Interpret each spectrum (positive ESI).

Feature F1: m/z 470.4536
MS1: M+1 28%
85.0280 = 45 [C4H5O2+]; 86.9996 = 10; 88.0750 = 11 [C4H10NO+]; 102.0906 = 16 [C5H12NO+]; 172.9917 = 7; 185.1519 = 17 [C11H21O2+]; 214.2155 = 63 [C13H28NO+]; 228.2306 = 159 [C14H30NO+]; 241.2148 = 79 [C15H29O2+]; 242.2462 = 95 [C15H32NO+]; 255.2301 = 77 [C16H31O2+]; 256.2618 = 104 [C16H34NO+]; 269.2456 = 128 [C17H33O2+]; 272.9823 = 9; 283.2614 = 63 [C18H35O2+ (loss of C11H25NO)]; 312.3242 = 14 [C20H42NO+ (loss of C9H18O2)]; 312.7045 = 9; 358.2458 = 8; 383.8390 = 9; 470.4533 = 999 [C29H60NO3+ (precursor)]
Call: A weak lead: Cer 29:0;O2, C29H59NO3, [M+H]+. Eluted at 7.8 min. CE 27.

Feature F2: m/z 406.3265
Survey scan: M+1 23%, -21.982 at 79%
360.3211 = 999 [C22H43NNaO+ (loss of CH2O2)]; 406.3264 = 526 [C23H45NNaO3+ (precursor)]
Call: Composition C23H45NNaO3+; not identified further. This scan alone may not settle the call. Eluted at 7.8 min. CE 27.
Structure candidates for C23H45NO3 [M+Na]+, most likely first: Serinolamide A, CCCCCCCCCCCCCC=CCCC(=O)N(C)C(CO)COC (0.21) | 11-(dodecanoylamino)undecanoic acid, CCCCCCCCCCCC(=O)NCCCCCCCCCCC(=O)O (0.03) | not listed (0.76)

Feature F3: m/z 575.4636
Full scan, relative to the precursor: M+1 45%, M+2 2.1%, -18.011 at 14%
81.0695 = 471 [C6H9+]; 83.0851 = 116 [C6H11+]; 93.0693 = 184 [C7H9+]; 95.0851 = 525 [C7H11+]; 97.1007 = 169 [C7H13+]; 107.0848 = 225 [C8H11+]; 109.1004 = 295 [C8H13+]; 119.0847 = 163 [C9H11+]; 121.1004 = 232 [C9H13+]; 123.1162 = 380 [C9H15+]; 125.0955 = 134 [C8H13O+]; 133.1004 = 183 [C10H13+]; 135.1159 = 246 [C10H15+]; 147.1159 = 184 [C11H15+]; 149.1316 = 198 [C11H17+]; 151.1109 = 130 [C10H15O+]; 159.1153 = 112 [C12H15+]; 161.1315 = 165 [C12H17+]; 173.1312 = 105 [C13H17+]; 175.1472 = 192 [C13H19+]; 189.1106 = 145 [C9H17O4+]; 212.8384 = 101; 241.1936 = 112 [C18H25+]; 245.2243 = 118 [C18H29+]; 249.2192 = 157 [C17H29O+]; 259.2038 = 171 [C18H27O+]; 261.2196 = 139 [C18H29O+]; 263.2356 = 166 [C18H31O+]; 277.2141 = 999 [C18H29O2+]; 279.2304 = 268 [C18H31O2+]; 295.2247 = 472 [C18H31O3+]; 389.3387 = 212 [C26H45O2+ (loss of C10H18O3)]; 461.3597 = 268 [C29H49O4+ (loss of C7H14O)]; 493.3243 = 135; 539.4442 = 120 [C36H59O3+ (loss of 2 H2O)]; 557.4536 = 252 [C36H61O4+ (loss of H2O)]
Call: Best ion formula, uncertain: C36H63O5+. Eluted at 7.8 min. CE 27.

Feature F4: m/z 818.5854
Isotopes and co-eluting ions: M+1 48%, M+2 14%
86.0960 = 33; 184.0721 = 999 [C5H15NO4P+]; 635.4602 = 132 [C34H68O8P+ (loss of C10H17NO2)]; 759.4528 = 21; 818.5865 = 41 [C44H85NO10P+ (precursor)]
Call: Probably PC 36:2;O2, C44H84NO10P, as [M+H]+. This scan alone may not settle the call. Eluted at 7.9 min. CE 27.

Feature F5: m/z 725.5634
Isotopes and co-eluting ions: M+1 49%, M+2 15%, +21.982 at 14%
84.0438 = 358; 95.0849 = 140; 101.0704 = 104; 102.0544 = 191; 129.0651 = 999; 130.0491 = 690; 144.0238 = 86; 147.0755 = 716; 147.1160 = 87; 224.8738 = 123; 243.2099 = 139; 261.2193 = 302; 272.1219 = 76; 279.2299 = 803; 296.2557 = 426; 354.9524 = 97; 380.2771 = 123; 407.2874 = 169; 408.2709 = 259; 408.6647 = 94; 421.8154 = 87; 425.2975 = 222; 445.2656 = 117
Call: Fragments with one fitting formula: 147.1160 C11H15+, 130.0491 C5H8NO3+, 102.0544 C4H8NO2+, 101.0704 C4H9N2O+, 95.0849 C7H11+, 84.0438 C4H6NO+. Eluted at 7.8 min. CE 27.

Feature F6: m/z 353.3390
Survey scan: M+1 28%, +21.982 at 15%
80.9473 = 81; 81.0693 = 164 [C6H9+]; 83.0848 = 142 [C6H11+]; 85.0642 = 106 [C5H9O+]; 90.9761 = 97; 95.0852 = 208 [C7H11+]; 97.1005 = 188 [C7H13+]; 99.0798 = 134 [C6H11O+]; 107.0847 = 63 [C8H11+]; 109.1006 = 249 [C8H13+]; 111.1160 = 78 [C8H15+]; 113.0954 = 99 [C7H13O+]; 121.1002 = 117 [C9H13+]; 123.1159 = 162 [C9H15+]; 133.0322 = 43; 135.1159 = 90 [C10H15+]; 137.1314 = 57 [C10H17+]; 141.1268 = 55 [C9H17O+]; 148.8194 = 52; 148.8302 = 49; 148.8401 = 126; 148.8503 = 108; 148.8619 = 47; 149.1318 = 45 [C11H17+]; 151.1470 = 81 [C11H19+]; 163.1471 = 50 [C12H19+ (loss of C11H26O2)]; 205.1937 = 48; 209.1158 = 361; 237.1104 = 468; 254.9335 = 51; 293.2080 = 69; 335.3125 = 43; 340.8347 = 46; 353.3388 = 999 [C23H45O2+ (precursor)]
Call: Likely formula C23H44O2 ([M+H]+, ion C23H45O2+). Eluted at 7.8 min. CE 27.
Structure candidates for C23H44O2 [M+H]+, most likely first: tricosane-2,21-dione, CCC(=O)CCCCCCCCCCCCCCCCCCC(C)=O (0.10) | not listed (0.90)

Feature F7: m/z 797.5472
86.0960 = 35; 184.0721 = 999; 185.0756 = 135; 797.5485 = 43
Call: A weak lead: PC 36:5;O, C44H78NO9P, [M+H]+. What was isolated is the M+1 isotope of that ion. Eluted at 7.9 min. CE 27.

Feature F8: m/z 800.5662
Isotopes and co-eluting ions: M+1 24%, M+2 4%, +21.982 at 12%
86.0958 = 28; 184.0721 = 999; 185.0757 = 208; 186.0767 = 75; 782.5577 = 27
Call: A weak lead: PC 36:4;O, C44H80NO9P, [M+H]+. What was isolated is the M+2 isotope of that ion. Eluted at 7.8 min. CE 27.

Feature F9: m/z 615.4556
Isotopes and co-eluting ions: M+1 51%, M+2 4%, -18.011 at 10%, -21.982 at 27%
89.0593 = 58; 115.1400 = 11; 123.9006 = 11; 133.0850 = 74; 134.0885 = 14; 177.1108 = 33; 179.9408 = 12; 193.7910 = 12; 268.7202 = 13; 317.2062 = 26 [C18H30NaO3+]; 319.2225 = 31 [C18H32NaO3+]; 335.2169 = 287 [C18H32NaO4+]; 337.2330 = 104; 380.9241 = 13; 409.8746 = 16; 570.1210 = 13; 597.4441 = 18 [C36H62NaO5+ (loss of H2O)]; 615.4554 = 999 [C36H64NaO6+ (precursor)]
Call: Best ion formula, uncertain: C36H64NaO6+. Eluted at 7.9 min. CE 27.

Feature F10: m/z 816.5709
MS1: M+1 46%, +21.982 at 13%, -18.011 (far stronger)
86.0960 = 31; 124.9991 = 20; 184.0721 = 999 [C5H15NO4P+]; 185.0757 = 74; 186.0766 = 27
Call: Probably PC 36:3;O2, C44H82NO10P, as [M+H]+. Eluted at 7.9 min. CE 27.

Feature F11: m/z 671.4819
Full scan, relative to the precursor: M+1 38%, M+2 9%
184.0720 = 39 [C9H12O4+•]; 285.3408 = 12; 337.2325 = 260 [C18H34NaO4+]; 389.4704 = 12; 393.2579 = 36 [C21H38NaO5+]; 407.2236 = 16; 453.7419 = 12; 495.4722 = 12 [C32H63O3+ (loss of C7H5NaO4)]; 602.4113 = 13; 671.4813 = 999 [C39H68NaO7+ (precursor)]
Call: Best ion formula, uncertain: C39H68NaO7+. Eluted at 7.9 min. CE 27.

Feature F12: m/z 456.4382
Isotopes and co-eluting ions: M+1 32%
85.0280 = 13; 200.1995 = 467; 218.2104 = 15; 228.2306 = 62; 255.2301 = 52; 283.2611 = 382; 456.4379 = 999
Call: Candidate ion formulas, none certain: C28H58NO3+ (score 0.61, explains 100%). If right, neutral C28H57NO3, [M+H]+. Under C28H58NO3+: fragment formulas: 283.2611 C18H35O2+, 255.2301 C16H31O2+, 228.2306 C14H30NO+, 200.1995 C12H26NO+. Eluted at 7.8 min. CE 27.

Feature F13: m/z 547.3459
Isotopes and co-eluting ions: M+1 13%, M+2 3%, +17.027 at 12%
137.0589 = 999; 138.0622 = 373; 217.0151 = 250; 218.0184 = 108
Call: Likely formula C28H48O7S ([M+NH4]+, ion C28H52NO7S+). What was isolated is the M+1 isotope of that ion. Eluted at 7.9 min. CE 27.

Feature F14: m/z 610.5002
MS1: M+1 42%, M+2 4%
81.0695 = 125 [C6H9+]; 93.0694 = 57 [C7H9+]; 95.0851 = 161 [C7H11+]; 97.1006 = 84 [C7H13+]; 99.0800 = 65 [C6H11O+]; 107.0849 = 61 [C8H11+]; 109.1006 = 111 [C8H13+]; 119.0848 = 55 [C9H11+]; 121.1005 = 113 [C9H13+]; 123.1163 = 70 [C9H15+]; 125.0955 = 109 [C8H13O+]; 133.1002 = 80 [C10H13+]; 135.1159 = 96 [C10H15+]; 147.1160 = 80 [C11H15+]; 149.1317 = 90 [C11H17+]; 151.1108 = 120 [C10H15O+]; 155.1056 = 51 [C9H15O2+]; 161.1315 = 146 [C12H17+]; 163.1107 = 59 [C11H15O+]; 163.1470 = 50 [C12H19+]; 165.1262 = 59 [C11H17O+]; 171.1005 = 108 [C9H15O3+]; 173.1314 = 56 [C13H17+]; 179.1418 = 99 [C12H19O+]; 181.1211 = 56 [C11H17O2+]; 189.1110 = 186 [C9H17O4+]; 195.1366 = 66 [C12H19O2+]; 241.1937 = 87 [C18H25+]; 249.2191 = 81 [C17H29O+]; 259.2042 = 100 [C18H27O+]; 263.2351 = 118 [C18H31O+]; 275.1987 = 55 [C18H27O2+]; 277.2144 = 999 [C18H29O2+]; 279.2299 = 235 [C18H31O2+]; 295.2248 = 440 [C18H31O3+]; 557.4543 = 58 [C36H61O4+ (loss of 2 H2O + NH3)]
Call: Likely formula C36H64O6 ([M+NH4]+, ion C36H68NO6+). Eluted at 7.9 min. CE 27.

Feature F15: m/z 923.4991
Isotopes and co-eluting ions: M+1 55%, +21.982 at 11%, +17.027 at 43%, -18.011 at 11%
81.0695 = 87 [C6H9+]; 93.0693 = 63 [C7H9+]; 95.0851 = 112 [C7H11+]; 97.1004 = 26; 105.0692 = 29; 107.0848 = 34; 109.1004 = 74 [C8H13+]; 119.0847 = 27; 121.1003 = 45 [C9H13+]; 123.1156 = 21; 135.1159 = 30; 149.1314 = 28; 161.1316 = 33; 163.1469 = 23; 335.2558 = 862 [C21H35O3+]; 337.2715 = 999 [C21H37O3+]; 519.0740 = 20; 670.2632 = 24
Call: Likely formula C45H80O15P2 ([M+H]+, ion C45H81O15P2+). Likely class: Glycerophospholipids. Eluted at 7.8 min. CE 27.
Structure candidates for C45H80O15P2 [M+H]+, most likely first: CCC=CC=CC=CCCCCCCCCCC(=O)OCC(O)COP(=O)(O)OCC(O)COP(=O)(O)OCC(O)COC(=O)CCCCCCCCC=CC=CCCCCC (0.30) | not listed (0.70)

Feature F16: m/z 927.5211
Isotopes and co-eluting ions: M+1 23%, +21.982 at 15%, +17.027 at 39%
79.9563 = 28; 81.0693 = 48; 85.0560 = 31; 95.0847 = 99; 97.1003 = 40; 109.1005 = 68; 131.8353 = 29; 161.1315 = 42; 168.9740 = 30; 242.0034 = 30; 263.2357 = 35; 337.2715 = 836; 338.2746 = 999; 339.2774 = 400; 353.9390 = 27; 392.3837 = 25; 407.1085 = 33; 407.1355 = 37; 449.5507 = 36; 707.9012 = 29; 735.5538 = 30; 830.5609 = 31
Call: Fragments with one fitting formula: 109.1005 C8H13+, 95.0847 C7H11+. Eluted at 7.8 min. CE 27.

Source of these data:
Organism: Helicoverpa armigera
Mass spectrometer: Thermo Fusion Tribrid Orbitrap
This injection: treatment: artificial diet (control); medium: artificial diet; material: whole larvae; time: mid response (12-24 h); method: positive mode; sample source: Mid
Title: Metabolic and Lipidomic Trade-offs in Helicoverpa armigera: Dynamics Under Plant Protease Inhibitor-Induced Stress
